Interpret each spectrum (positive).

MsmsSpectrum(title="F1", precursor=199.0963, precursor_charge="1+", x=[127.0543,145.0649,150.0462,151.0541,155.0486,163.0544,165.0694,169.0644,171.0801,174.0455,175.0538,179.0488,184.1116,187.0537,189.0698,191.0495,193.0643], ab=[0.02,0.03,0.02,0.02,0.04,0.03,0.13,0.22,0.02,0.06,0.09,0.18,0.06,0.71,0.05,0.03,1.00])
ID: Ion formula probably C10H15O4+. May be an in-source fragment. Eluted at 6.4 min.

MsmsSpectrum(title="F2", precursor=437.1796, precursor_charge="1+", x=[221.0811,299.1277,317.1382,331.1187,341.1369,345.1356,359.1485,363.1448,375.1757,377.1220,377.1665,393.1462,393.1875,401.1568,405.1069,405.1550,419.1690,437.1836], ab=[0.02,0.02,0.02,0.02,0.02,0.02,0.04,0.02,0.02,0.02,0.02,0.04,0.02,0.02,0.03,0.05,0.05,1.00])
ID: Losses from the precursor: 2 H2O to 401.1568, CO2 to 393.1875. Eluted at 6.1 min.

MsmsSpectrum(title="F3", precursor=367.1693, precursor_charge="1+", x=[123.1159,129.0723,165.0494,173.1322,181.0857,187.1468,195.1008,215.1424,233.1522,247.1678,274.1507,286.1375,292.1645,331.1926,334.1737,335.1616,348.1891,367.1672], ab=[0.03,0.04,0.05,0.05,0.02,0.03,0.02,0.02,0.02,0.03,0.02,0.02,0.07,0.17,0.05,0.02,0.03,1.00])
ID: Losses from the precursor: HCl to 331.1926. Fragments with one fitting formula: 173.1322 C13H17+, 123.1159 C9H15+. Eluted at 4.6 min.

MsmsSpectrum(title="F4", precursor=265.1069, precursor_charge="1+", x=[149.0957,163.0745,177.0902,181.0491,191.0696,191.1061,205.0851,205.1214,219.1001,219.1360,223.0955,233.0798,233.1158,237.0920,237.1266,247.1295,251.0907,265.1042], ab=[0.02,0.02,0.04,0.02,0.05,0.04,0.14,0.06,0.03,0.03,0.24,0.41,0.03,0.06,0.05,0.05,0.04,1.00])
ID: Losses from the precursor: CH4O to 233.0798, C2H2O to 223.0955, C2H4O2 to 205.0851. Candidate ion formulas, none certain: C14H17O5+ 0.89. Assuming C14H17O5+: fragment formulas: 251.0907 C13H15O5+, 233.0798 C13H13O4+, 223.0955 C12H15O4+, 219.1001 C13H15O3+, 205.0851 C12H13O3+, 191.1061 C12H15O2+, 191.0696 C11H11O3+, 181.0491 C9H9O4+, 177.0902 C11H13O2+, 163.0745 C10H11O2+, 149.0957 C10H13O+. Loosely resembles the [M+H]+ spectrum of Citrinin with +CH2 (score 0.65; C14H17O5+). Eluted at 6.1 min.

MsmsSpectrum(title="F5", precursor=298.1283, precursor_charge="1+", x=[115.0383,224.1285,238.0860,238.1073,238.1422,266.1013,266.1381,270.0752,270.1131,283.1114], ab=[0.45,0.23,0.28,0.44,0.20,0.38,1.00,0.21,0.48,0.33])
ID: The ion is C14H20NO6+. This scan alone may not settle the call. Eluted at 5.9 min.

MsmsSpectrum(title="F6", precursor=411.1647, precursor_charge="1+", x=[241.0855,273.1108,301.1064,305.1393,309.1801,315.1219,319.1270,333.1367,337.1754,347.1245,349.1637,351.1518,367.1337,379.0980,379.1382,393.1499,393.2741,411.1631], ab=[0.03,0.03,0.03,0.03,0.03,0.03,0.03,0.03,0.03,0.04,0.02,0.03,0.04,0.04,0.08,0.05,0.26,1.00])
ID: Losses from the precursor: CH4O to 379.1382. Eluted at 5.5 min.

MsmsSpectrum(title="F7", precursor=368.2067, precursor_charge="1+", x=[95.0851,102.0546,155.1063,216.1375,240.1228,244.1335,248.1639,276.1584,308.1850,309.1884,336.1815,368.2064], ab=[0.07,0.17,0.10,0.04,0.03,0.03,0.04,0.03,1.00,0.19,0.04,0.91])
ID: C19H30NO6+; most likely C19H29NO6 as [M+H]+. No structure assigned. Eluted at 4.9 min.
Annotated peaks: 368.2064 = C19H30NO6+ (precursor); 308.1850 = C17H26NO4+; 155.1063 = C9H15O2+; 102.0546 = C4H8NO2+; 95.0851 = C7H11+

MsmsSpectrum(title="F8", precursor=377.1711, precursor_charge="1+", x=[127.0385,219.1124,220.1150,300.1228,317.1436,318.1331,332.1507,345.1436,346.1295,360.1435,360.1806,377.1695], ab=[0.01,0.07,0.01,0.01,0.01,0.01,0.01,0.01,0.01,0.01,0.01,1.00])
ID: Ion formula probably C19H25N2O6+. This scan alone may not settle the call. Eluted at 4.8 min.
Annotated peaks: 377.1695 = C19H25N2O6+ (precursor); 360.1435 = C19H22NO6+; 345.1436 = C18H21N2O5+; 318.1331 = C17H20NO5+; 300.1228 = C17H18NO4+; 219.1124 = C12H15N2O2+; 127.0385 = C6H7O3+

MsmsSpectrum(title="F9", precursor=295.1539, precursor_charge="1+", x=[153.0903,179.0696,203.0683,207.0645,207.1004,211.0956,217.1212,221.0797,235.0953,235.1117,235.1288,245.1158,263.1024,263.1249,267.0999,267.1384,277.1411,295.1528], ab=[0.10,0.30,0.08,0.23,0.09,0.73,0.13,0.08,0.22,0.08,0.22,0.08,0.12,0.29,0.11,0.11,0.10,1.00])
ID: C16H23O5+; most likely C16H22O5 as [M+H]+. No structure assigned. Eluted at 6.1 min.
Annotated peaks: 295.1528 = C16H23O5+ (precursor); 245.1158 = C15H17O3+; 235.0953 = C13H15O4+; 221.0797 = C12H13O4+; 217.1212 = C14H17O2+; 211.0956 = C11H15O4+; 207.1004 = C12H15O3+; 207.0645 = C11H11O4+; 179.0696 = C10H11O3+; 153.0903 = C9H13O2+

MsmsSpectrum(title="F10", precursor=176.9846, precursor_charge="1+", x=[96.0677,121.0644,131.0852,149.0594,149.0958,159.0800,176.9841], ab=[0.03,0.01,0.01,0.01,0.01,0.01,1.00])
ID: No annotation. Eluted at 5.2 min.

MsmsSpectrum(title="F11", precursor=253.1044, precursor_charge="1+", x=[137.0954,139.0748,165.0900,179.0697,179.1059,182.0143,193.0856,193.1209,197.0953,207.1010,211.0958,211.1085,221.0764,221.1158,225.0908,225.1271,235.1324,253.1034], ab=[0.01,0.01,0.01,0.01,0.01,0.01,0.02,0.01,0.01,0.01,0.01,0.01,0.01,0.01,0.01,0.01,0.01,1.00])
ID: Losses from the precursor: CH4O to 221.0764. Fragments with one fitting formula: 139.0748 C8H11O2+, 137.0954 C9H13O+. Eluted at 6.4 min.

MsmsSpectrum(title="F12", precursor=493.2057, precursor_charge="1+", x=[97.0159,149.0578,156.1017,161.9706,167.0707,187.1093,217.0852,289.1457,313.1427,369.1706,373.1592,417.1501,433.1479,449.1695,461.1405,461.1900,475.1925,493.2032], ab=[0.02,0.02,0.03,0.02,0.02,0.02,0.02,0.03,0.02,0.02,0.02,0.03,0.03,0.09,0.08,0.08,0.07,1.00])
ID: Losses from the precursor: H2O to 475.1925. Fragments with one fitting formula: 156.1017 C8H14NO2+. Eluted at 6.4 min.

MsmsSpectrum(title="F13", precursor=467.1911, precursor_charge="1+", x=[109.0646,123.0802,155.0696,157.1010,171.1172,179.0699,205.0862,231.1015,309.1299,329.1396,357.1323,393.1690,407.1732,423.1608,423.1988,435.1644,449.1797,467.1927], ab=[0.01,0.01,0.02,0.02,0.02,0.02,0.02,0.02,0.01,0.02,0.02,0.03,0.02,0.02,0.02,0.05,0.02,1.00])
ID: Losses from the precursor: H2O to 449.1797, CH4O to 435.1644, CO2 to 423.1988. Fragments with one fitting formula: 157.1010 C12H13+, 155.0696 C8H11O3+, 123.0802 C8H11O+, 109.0646 C7H9O+. Eluted at 6.3 min.

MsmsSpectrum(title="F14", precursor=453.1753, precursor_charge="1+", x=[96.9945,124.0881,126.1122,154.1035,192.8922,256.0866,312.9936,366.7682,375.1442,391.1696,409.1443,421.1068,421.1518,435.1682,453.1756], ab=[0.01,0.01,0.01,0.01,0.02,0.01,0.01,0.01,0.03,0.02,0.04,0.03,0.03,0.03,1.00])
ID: Ion formula probably C22H29O10+. This scan alone may not settle the call. Eluted at 5.4 min.

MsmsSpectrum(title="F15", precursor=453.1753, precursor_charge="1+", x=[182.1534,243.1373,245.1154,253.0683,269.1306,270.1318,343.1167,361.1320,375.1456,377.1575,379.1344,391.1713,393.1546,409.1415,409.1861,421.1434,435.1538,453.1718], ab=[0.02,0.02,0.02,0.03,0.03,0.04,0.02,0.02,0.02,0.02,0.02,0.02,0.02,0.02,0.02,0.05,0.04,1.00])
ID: Not annotated. Eluted at 6.2 min.

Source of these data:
Source given for the study: environmental samples
Acquired on: LTQ Orbitrap Elite
Preparation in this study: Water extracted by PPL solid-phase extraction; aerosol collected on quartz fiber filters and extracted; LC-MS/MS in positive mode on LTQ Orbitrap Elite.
This injection: latitude and longitude as deposited: 32.87 N, 117.26 W; material: seawater or river water; extract: PPL solid-phase extraction; setting: pier ocean water; method: LC-MS/MS positive mode, LTQ Orbitrap Elite
Project: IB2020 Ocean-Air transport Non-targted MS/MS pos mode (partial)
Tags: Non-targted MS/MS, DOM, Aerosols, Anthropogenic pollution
